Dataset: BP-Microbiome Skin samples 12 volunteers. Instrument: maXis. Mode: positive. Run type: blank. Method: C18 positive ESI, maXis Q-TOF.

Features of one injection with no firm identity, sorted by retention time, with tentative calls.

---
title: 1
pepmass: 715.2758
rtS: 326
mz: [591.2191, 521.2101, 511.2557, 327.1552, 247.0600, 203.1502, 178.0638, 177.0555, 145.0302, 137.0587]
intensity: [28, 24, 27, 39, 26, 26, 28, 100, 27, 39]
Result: C40H43O12+; most likely C40H42O12 as [M+H]+. No structure assigned.
Peaks:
- 591.2191 = C33H35O10+
- 521.2101 = C37H29O3+
- 247.0600 = C13H11O5+
- 177.0555 = C10H9O3+
- 137.0587 = C8H9O2+
Ranked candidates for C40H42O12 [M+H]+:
- COc1cc(C=CC(=O)OCC(Cc2ccc(O)c(OC)c2)C(COC(=O)C=Cc2ccc(O)c(OC)c2)Cc2ccc(O)c(OC)c2)ccc1O 49%
- COc1ccc(C=CC(=O)OCC(Cc2ccc(O)c(OC)c2)C(COC(=O)C=Cc2ccc(O)c(OC)c2)Cc2ccc(O)c(OC)c2)cc1O 5%
- other 46%

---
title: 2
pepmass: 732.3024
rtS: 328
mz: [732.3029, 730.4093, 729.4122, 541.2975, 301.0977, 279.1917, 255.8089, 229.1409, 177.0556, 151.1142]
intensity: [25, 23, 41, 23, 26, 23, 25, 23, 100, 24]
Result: Tentative composition C40H46NO12+. This ion alone may not settle the call.
Peaks:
- 732.3029 = precursor
- 177.0556 = C10H9O3+

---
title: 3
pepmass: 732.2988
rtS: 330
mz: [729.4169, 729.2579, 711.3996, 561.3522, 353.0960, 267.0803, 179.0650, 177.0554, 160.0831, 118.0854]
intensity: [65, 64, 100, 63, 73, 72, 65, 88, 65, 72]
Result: Tentative composition C40H46NO12+. This ion alone may not settle the call.

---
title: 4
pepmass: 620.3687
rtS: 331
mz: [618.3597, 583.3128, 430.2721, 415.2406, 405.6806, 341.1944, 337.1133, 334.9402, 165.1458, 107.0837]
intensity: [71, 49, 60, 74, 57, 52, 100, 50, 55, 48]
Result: Tentative composition C30H54NO12+. This scan alone may not settle the call. Some main peaks are unassigned, so the spectrum may be mixed.

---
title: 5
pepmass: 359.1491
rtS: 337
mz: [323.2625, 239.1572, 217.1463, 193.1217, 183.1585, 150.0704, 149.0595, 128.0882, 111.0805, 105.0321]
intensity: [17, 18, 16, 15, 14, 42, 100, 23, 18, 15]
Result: Tentative composition C20H23O6+.

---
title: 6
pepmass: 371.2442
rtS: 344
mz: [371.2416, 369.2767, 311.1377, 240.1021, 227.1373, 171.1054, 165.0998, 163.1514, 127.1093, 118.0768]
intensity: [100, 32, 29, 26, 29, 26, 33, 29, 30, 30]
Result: Unassigned.

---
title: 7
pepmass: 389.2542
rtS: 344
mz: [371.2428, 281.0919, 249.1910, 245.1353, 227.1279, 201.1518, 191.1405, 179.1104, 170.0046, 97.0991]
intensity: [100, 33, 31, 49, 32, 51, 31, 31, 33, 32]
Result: Tentative composition C20H37O7+. This ion alone may not settle the call. Some main peaks are unassigned, so the spectrum may be mixed.

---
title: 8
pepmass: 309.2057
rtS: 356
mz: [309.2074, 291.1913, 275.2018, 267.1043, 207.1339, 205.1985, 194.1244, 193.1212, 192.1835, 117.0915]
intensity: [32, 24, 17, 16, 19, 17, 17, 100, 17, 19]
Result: Tentative composition C18H29O4+. This scan alone may not settle the call.

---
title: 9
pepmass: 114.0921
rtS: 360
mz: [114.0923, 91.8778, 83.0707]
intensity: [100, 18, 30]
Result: Tentative composition C6H12NO+. This scan alone may not settle the call.

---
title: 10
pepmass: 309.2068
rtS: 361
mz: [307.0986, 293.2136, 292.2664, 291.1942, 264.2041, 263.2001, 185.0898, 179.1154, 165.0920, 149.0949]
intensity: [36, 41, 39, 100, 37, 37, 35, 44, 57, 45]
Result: Tentative composition C18H29O4+.

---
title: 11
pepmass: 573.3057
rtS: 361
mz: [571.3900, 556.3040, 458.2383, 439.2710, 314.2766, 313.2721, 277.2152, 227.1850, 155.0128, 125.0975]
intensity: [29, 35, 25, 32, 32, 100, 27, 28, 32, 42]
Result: No confident match or formula.

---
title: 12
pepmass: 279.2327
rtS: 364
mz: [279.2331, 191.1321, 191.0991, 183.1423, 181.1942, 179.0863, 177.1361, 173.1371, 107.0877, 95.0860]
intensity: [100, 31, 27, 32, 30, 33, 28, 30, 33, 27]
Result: Composition C18H31O2+; not identified further. This scan alone may not settle the call. Some main peaks are unassigned, so the spectrum may be mixed.

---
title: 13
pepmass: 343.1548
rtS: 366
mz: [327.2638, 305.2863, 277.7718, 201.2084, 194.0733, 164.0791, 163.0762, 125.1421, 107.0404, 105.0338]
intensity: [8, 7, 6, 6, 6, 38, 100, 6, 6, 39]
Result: [M+H]+ of C20H22O5; best candidate, uncertain: Di(propylene glycol) dibenzoate, CC(COCC(C)OC(=O)c1ccccc1)OC(=O)c1ccccc1. Class: Benzene and substituted derivatives.
Peaks:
- 163.0762 = C10H11O2+
- 105.0338 = C7H5O+
Ranked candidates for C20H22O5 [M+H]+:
- Di(propylene glycol) dibenzoate, CC(COCC(C)OC(=O)c1ccccc1)OC(=O)c1ccccc1 54%
- 2-(2-benzoyloxypropoxy)propyl benzoate, CC(COC(=O)c1ccccc1)OCC(C)OC(=O)c1ccccc1 7%
- 3-(3-benzoyloxypropoxy)propyl benzoate, O=C(OCCCOCCCOC(=O)c1ccccc1)c1ccccc1 6%
- other 33%

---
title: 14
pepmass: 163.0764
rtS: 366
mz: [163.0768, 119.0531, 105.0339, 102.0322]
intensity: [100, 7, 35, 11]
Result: Composition C10H11O2+; not identified further. This scan alone may not settle the call.
Peaks:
- 163.0768 = precursor
- 105.0339 = C7H5O+ (C3H6O lost)
Ranked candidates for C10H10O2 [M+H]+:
- Benzoylacetone, CC(=O)CC(=O)c1ccccc1 37%
- Allyl benzoate, C=CCOC(=O)c1ccccc1 16%
- other 47%

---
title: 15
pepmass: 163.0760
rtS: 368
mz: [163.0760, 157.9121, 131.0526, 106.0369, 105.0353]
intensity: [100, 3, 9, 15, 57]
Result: Composition C10H11O2+; not identified further. This scan alone may not settle the call.
